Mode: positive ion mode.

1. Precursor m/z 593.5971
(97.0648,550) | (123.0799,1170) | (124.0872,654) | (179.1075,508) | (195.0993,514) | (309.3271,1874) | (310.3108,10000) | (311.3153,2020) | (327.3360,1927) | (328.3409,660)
[M+H]+ of C38H76N2O2; a weak lead is CCCCCCCCCCCCCCCCCC(=O)NCCNC(=O)CCCCCCCCCCCCCCCCC or something close to it. Likely class: Fatty Acyls. RT = 686 s.
Ranked candidates for C38H76N2O2 [M+H]+: CCCCCCCCCCCCCCCCCC(=O)NCCNC(=O)CCCCCCCCCCCCCCCCC, p=0.54; CC(C)CCCCCCCCCCCCCCC(=O)NCCNC(=O)CCCCCCCCCCCCCCC(C)C, p=0.10; other, p=0.36
Peaks: m/z 327.3360 C20H43N2O+; m/z 310.3108 C20H40NO+; m/z 309.3271 C20H41N2+; m/z 179.1075 C11H15O2+; m/z 123.0799 C8H11O+; m/z 97.0648 C6H9O+

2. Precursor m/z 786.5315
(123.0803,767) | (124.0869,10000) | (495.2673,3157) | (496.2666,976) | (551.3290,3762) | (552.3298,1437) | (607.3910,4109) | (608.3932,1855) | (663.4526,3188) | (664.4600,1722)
Fragments with one fitting formula: 124.0869 C6H10N3+. No confident formula. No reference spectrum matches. RT = 690 s

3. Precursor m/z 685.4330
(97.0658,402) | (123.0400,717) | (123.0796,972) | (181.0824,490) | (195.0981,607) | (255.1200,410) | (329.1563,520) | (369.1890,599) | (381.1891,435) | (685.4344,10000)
No confident formula. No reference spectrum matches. RT = 692 s

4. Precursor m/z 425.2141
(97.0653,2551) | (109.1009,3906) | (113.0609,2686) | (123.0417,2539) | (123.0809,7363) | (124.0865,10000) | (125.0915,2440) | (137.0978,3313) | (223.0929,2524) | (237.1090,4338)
Ion formula probably C20H34NaO8+. The call may need more than this one scan. RT = 692 s.
Peaks: m/z 237.1090 C11H18NaO4+; m/z 123.0809 C8H11O+; m/z 123.0417 C5H8NaO2+; m/z 109.1009 C8H13+; m/z 97.0653 C6H9O+

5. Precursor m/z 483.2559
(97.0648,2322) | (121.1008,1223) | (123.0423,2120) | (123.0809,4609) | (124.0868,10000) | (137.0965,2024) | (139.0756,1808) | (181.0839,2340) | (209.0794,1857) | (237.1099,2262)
Fragments with one fitting formula: 137.0965 C9H13O+, 124.0868 C6H10N3+, 123.0809 C8H11O+, 121.1008 C9H13+, 97.0648 C6H9O+. Ranked ion formulas (unconfirmed): C21H35N6O7+ (score 0.09, explains 93%). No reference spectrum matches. RT = 694 s

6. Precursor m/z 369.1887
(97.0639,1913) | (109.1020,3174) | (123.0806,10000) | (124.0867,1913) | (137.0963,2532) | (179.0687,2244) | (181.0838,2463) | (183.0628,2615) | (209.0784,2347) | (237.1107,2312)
Fragments with one fitting formula: 137.0963 C9H13O+, 123.0806 C8H11O+, 109.1020 C8H13+. Ranked ion formulas (unconfirmed): C17H30NaO7+ (score 0.15, explains 83%). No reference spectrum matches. RT = 695 s

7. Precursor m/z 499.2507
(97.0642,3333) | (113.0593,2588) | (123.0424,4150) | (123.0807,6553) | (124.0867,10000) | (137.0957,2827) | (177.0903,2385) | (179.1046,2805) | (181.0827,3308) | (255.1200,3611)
Ion formula probably C23H40NaO10+. RT = 699 s.
Peaks: m/z 255.1200 C11H20NaO5+; m/z 181.0827 C8H14NaO3+; m/z 179.1046 C9H16NaO2+; m/z 177.0903 C11H13O2+; m/z 137.0957 C9H13O+; m/z 123.0807 C8H11O+; m/z 123.0424 C5H8NaO2+; m/z 113.0593 C6H9O2+; m/z 97.0642 C6H9O+

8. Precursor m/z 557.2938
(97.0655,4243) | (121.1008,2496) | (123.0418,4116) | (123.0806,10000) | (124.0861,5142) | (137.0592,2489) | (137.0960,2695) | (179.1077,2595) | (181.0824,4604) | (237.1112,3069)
Fragments with one fitting formula: 123.0806 C8H11O+, 121.1008 C9H13+, 97.0655 C6H9O+. No confident formula. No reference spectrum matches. RT = 699 s

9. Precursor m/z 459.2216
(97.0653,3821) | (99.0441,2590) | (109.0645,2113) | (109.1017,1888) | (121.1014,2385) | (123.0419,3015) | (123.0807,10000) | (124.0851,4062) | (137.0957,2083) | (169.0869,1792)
Ion formula probably C22H35O10+. The call may need more than this one scan. RT = 699 s.
Ranked candidates for C22H34O10 [M+H]+: CC1=CC(=O)CC(C)(C)C1CCC(C)OC1OC(COC(=O)CC(=O)O)C(O)C(O)C1O, p=0.17; other, p=0.83
Peaks: m/z 169.0869 C9H13O3+; m/z 137.0957 C9H13O+; m/z 123.0807 C8H11O+; m/z 121.1014 C9H13+; m/z 109.1017 C8H13+; m/z 109.0645 C7H9O+; m/z 99.0441 C5H7O2+; m/z 97.0653 C6H9O+

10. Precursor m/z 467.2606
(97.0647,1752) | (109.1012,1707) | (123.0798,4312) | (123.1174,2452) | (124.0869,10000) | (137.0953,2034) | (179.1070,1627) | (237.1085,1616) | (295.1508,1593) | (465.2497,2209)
Ranked ion formulas (unconfirmed): C21H35N6O6+ (score 0.82, explains 95%). If right, neutral C21H34N6O6, [M+H]+. If C21H35N6O6+: main product ions: 295.1508 C12H19N6O3+, 179.1070 C11H15O2+, 137.0953 C9H13O+, 124.0869 C6H10N3+, 123.1174 C9H15+, 123.0798 C8H11O+, 109.1012 C8H13+, 97.0647 C6H9O+. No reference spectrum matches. RT = 701 s

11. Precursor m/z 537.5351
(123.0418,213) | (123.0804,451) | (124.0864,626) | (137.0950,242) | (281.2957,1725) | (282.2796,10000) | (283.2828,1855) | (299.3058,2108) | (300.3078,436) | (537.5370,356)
[M+H]+ of C34H68N2O2; a weak lead is N-[2-(hexadecanoylamino)ethyl]hexadecanamide, CCCCCCCCCCCCCCCC(=O)NCCNC(=O)CCCCCCCCCCCCCCC or something close to it. Likely class: Fatty Acyls. RT = 703 s.
Ranked candidates for C34H68N2O2 [M+H]+: N-[2-(hexadecanoylamino)ethyl]hexadecanamide, CCCCCCCCCCCCCCCC(=O)NCCNC(=O)CCCCCCCCCCCCCCC, p=0.66; other, p=0.34
Peaks: m/z 537.5370 C34H69N2O2+ precursor; m/z 299.3058 C18H39N2O+; m/z 282.2796 C18H36NO+; m/z 281.2957 C18H37N2+; m/z 123.0804 C8H11O+

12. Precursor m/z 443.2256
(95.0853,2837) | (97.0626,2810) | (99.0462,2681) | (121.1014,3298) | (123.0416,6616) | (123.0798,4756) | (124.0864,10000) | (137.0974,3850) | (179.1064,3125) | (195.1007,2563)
Fragments with one fitting formula: 124.0864 C6H10N3+, 121.1014 C9H13+, 95.0853 C7H11+. Ranked ion formulas (unconfirmed): C20H36NaO9+ (score 0.11, explains 77%). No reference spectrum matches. RT = 703 s

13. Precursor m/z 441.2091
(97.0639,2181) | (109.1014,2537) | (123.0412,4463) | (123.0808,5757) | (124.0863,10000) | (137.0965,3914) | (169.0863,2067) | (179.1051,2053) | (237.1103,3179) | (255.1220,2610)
Fragments with one fitting formula: 137.0965 C9H13O+, 124.0863 C6H10N3+, 123.0808 C8H11O+, 109.1014 C8H13+. No confident formula. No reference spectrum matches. RT = 713 s

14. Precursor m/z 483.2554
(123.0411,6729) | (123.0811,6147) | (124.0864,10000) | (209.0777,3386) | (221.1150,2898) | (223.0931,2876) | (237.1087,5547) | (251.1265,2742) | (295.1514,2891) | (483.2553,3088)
Fragments with one fitting formula: 124.0864 C6H10N3+, 123.0811 C8H11O+. No confident formula. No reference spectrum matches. RT = 726 s

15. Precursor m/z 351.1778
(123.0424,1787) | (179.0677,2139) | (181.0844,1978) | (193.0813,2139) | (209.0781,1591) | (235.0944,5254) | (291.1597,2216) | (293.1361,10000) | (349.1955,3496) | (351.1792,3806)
C17H28NaO6+; most likely C17H28O6 as [M+Na]+. No structure assigned. RT = 741 s.
Peaks: m/z 351.1792 C17H28NaO6+ precursor; m/z 293.1361 C14H22NaO5+ (C3H6O lost); m/z 291.1597 C17H23O4+ (H5NaO2 lost); m/z 235.0944 C11H16NaO4+; m/z 209.0781 C9H14NaO4+; m/z 181.0844 C8H14NaO3+; m/z 179.0677 C8H12NaO3+; m/z 123.0424 C5H8NaO2+

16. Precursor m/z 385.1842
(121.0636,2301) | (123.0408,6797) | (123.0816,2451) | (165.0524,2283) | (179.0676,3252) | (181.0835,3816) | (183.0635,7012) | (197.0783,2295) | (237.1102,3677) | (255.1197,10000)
Ion formula probably C17H30NaO8+. RT = 742 s.
Peaks: m/z 255.1197 C11H20NaO5+; m/z 237.1102 C11H18NaO4+; m/z 197.0783 C8H14NaO4+; m/z 183.0635 C7H12NaO4+; m/z 181.0835 C8H14NaO3+; m/z 179.0676 C8H12NaO3+; m/z 165.0524 C7H10NaO3+; m/z 123.0408 C5H8NaO2+

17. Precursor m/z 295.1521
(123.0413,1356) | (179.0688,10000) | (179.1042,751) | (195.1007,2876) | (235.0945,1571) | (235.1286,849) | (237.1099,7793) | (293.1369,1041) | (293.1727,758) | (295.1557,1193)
Ion formula probably C14H24NaO5+. RT = 744 s.
Ranked candidates for C14H24O5 [M+Na]+: 1,2-bis[(4S)-2,2-dimethyl-1,3-dioxolan-4-yl]but-3-en-2-ol, C=CC(O)(CC1COC(C)(C)O1)C1COC(C)(C)O1, p=0.16; other, p=0.84
Peaks: m/z 237.1099 C11H18NaO4+ (C3H6O lost); m/z 235.0945 C11H16NaO4+ (C3H8O lost); m/z 195.1007 C11H15O3+; m/z 179.1042 C9H16NaO2+; m/z 179.0688 C8H12NaO3+; m/z 123.0413 C5H8NaO2+

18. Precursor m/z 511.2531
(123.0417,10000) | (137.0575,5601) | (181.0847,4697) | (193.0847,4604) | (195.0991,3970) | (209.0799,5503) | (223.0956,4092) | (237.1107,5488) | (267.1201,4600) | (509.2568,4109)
Ion formula probably C22H35N6O8+. The call may need more than this one scan. RT = 750 s.
Ranked candidates for C22H34N6O8 [M+H]+: CC(NC(=O)C1CCCN1C(=O)CNC(=O)C1CC(O)CN1C(=O)C1CCCN1C(=O)CN)C(=O)O, p=0.39; other, p=0.61
Peaks: m/z 195.0991 C7H11N6O+; m/z 193.0847 C9H11N3O2+•; m/z 181.0847 C8H11N3O2+•

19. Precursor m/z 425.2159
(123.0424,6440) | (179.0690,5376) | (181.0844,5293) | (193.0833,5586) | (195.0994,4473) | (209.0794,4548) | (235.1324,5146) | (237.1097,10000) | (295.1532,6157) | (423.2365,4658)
C20H34NaO8+; most likely C20H34O8 as [M+Na]+. No structure assigned. A better scan would help confirm this. RT = 755 s.
Peaks: m/z 295.1532 C16H23O5+; m/z 237.1097 C11H18NaO4+; m/z 235.1324 C14H19O3+; m/z 209.0794 C9H14NaO4+; m/z 195.0994 C9H16NaO3+; m/z 193.0833 C9H14NaO3+; m/z 181.0844 C8H14NaO3+; m/z 123.0424 C5H8NaO2+

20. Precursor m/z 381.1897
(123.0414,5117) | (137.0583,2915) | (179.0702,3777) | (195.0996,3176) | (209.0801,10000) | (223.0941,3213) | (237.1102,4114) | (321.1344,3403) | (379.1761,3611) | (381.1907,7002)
C18H30NaO7+; most likely C18H30O7 as [M+Na]+. No structure assigned. A better scan would help confirm this. RT = 757 s.
Peaks: m/z 381.1907 C18H30NaO7+ precursor; m/z 237.1102 C11H18NaO4+; m/z 223.0941 C10H16NaO4+; m/z 209.0801 C11H13O4+; m/z 195.0996 C9H16NaO3+; m/z 179.0702 C10H11O3+; m/z 137.0583 C6H10NaO2+; m/z 123.0414 C5H8NaO2+

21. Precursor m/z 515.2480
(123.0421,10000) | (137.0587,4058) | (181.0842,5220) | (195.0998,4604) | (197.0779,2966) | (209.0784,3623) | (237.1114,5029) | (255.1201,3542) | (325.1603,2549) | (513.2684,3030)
Ion formula probably C21H35N6O9+. The call may need more than this one scan. RT = 757 s.
Peaks: m/z 255.1201 C9H15N6O3+; m/z 237.1114 C13H17O4+; m/z 209.0784 C7H9N6O2+; m/z 197.0779 C6H9N6O2+; m/z 195.0998 C7H11N6O+; m/z 137.0587 C6H7N3O+•

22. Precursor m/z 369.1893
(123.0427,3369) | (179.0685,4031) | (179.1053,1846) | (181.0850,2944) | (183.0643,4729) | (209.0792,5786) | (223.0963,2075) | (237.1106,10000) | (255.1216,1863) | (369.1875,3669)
C17H30NaO7+; most likely C17H30O7 as [M+Na]+. No structure assigned. A better scan would help confirm this. RT = 759 s.
Peaks: m/z 369.1875 C17H30NaO7+ precursor; m/z 237.1106 C11H18NaO4+; m/z 209.0792 C9H14NaO4+; m/z 183.0643 C9H11O4+; m/z 181.0850 C10H13O3+; m/z 179.0685 C8H12NaO3+

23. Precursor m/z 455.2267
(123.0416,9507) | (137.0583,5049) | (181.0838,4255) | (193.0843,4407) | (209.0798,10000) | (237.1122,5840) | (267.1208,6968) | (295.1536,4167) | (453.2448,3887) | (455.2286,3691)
C21H36NaO9+; most likely C21H36O9 as [M+Na]+. No structure assigned. RT = 764 s.
Peaks: m/z 455.2286 C21H36NaO9+ precursor; m/z 295.1536 C16H23O5+; m/z 267.1208 C12H20NaO5+; m/z 237.1122 C13H17O4+; m/z 209.0798 C11H13O4+; m/z 193.0843 C9H14NaO3+; m/z 181.0838 C8H14NaO3+; m/z 123.0416 C5H8NaO2+

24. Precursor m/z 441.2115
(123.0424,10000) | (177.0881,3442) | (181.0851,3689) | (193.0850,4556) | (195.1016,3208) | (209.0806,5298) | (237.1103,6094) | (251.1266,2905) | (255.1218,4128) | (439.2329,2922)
Ion formula probably C20H34NaO9+. A better scan would help confirm this. RT = 768 s.
Peaks: m/z 255.1218 C13H19O5+; m/z 237.1103 C11H18NaO4+; m/z 209.0806 C11H13O4+; m/z 195.1016 C11H15O3+; m/z 193.0850 C11H13O3+; m/z 181.0851 C10H13O3+; m/z 177.0881 C9H14NaO2+; m/z 123.0424 C5H8NaO2+

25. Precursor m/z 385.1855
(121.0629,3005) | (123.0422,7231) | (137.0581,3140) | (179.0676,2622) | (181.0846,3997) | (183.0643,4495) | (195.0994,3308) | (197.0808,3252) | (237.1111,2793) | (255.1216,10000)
Ion formula probably C17H30NaO8+. RT = 771 s.
Peaks: m/z 197.0808 C10H13O4+; m/z 195.0994 C9H16NaO3+; m/z 183.0643 C9H11O4+; m/z 179.0676 C8H12NaO3+; m/z 137.0581 C6H10NaO2+; m/z 123.0422 C5H8NaO2+; m/z 121.0629 C6H10NaO+

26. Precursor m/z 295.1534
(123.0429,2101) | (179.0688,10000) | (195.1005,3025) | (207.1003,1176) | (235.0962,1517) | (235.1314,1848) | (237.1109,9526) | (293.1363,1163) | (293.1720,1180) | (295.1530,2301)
Ion formula probably C14H24NaO5+. RT = 778 s.
Ranked candidates for C14H24O5 [M+Na]+: 1,2-bis[(4S)-2,2-dimethyl-1,3-dioxolan-4-yl]but-3-en-2-ol, C=CC(O)(CC1COC(C)(C)O1)C1COC(C)(C)O1, p=0.16; other, p=0.84
Peaks: m/z 295.1530 C14H24NaO5+ precursor; m/z 237.1109 C11H18NaO4+ (C3H6O lost); m/z 235.1314 C12H20NaO3+ (C2H4O2 lost); m/z 179.0688 C8H12NaO3+

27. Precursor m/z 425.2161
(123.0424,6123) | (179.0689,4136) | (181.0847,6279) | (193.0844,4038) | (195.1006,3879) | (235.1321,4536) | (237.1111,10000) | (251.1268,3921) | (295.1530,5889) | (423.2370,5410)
C20H34NaO8+; most likely C20H34O8 as [M+Na]+. No structure assigned. RT = 785 s.
Peaks: m/z 251.1268 C14H19O4+; m/z 237.1111 C13H17O4+; m/z 235.1321 C14H19O3+; m/z 195.1006 C11H15O3+; m/z 193.0844 C9H14NaO3+; m/z 179.0689 C8H12NaO3+; m/z 123.0424 C5H8NaO2+

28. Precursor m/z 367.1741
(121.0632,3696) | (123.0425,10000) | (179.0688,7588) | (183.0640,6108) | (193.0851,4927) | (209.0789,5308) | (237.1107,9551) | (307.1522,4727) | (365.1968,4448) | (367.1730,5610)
Ion formula probably C17H28NaO7+. The call may need more than this one scan. RT = 785 s.
Peaks: m/z 367.1730 C17H28NaO7+ precursor; m/z 307.1522 C15H24NaO5+ (C2H4O2 lost); m/z 237.1107 C11H18NaO4+; m/z 209.0789 C9H14NaO4+; m/z 193.0851 C11H13O3+; m/z 179.0688 C8H12NaO3+; m/z 123.0425 C5H8NaO2+; m/z 121.0632 C6H10NaO+

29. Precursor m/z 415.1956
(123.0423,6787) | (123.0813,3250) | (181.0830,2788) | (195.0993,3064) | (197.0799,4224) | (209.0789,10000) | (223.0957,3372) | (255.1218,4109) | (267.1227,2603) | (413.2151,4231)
Ion formula probably C18H32NaO9+. This ion alone may not settle the call. RT = 787 s.
Peaks: m/z 255.1218 C13H19O5+; m/z 223.0957 C12H15O4+; m/z 209.0789 C9H14NaO4+; m/z 197.0799 C10H13O4+; m/z 195.0993 C9H16NaO3+; m/z 181.0830 C8H14NaO3+; m/z 123.0813 C8H11O+; m/z 123.0423 C5H8NaO2+

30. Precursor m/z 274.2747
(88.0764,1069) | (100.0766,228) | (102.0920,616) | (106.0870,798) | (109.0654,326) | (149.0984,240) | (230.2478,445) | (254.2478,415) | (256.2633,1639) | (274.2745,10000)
[M+H]+ of C16H35NO2; a weak lead is Lauryldiethanolamine, CCCCCCCCCCCCN(CCO)CCO or something close to it. RT = 791 s.
Ranked candidates: Lauryldiethanolamine, CCCCCCCCCCCCN(CCO)CCO as [M+H]+, p=0.58; Palmitic acid, CCCCCCCCCCCCCCCC(=O)O as [M+NH4]+, p=0.34; other, p=0.08
Peaks: m/z 274.2745 C16H36NO2+ precursor; m/z 256.2633 C16H34NO+ (H2O lost); m/z 230.2478 C14H32NO+ (C2H4O lost); m/z 106.0870 C4H12NO2+; m/z 102.0920 C5H12NO+; m/z 100.0766 C5H10NO+; m/z 88.0764 C4H10NO+

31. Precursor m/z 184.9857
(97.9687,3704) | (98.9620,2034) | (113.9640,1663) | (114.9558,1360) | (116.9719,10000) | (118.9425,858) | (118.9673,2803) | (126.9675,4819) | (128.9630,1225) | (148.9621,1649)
Reads as inorganic or metal-containing ion. RT = 793 s

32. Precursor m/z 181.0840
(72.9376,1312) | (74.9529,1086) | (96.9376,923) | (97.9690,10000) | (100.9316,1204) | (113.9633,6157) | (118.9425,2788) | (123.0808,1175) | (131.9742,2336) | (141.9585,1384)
Reads as inorganic or metal-containing ion. RT = 796 s

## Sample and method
Organism: Homo sapiens
Instrument: maXis
Study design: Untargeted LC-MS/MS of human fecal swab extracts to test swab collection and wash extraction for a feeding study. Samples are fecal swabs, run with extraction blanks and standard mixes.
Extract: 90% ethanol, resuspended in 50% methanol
Material: feces (swab extract)
Method: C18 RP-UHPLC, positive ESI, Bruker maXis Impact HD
Title: feeding study
MassIVE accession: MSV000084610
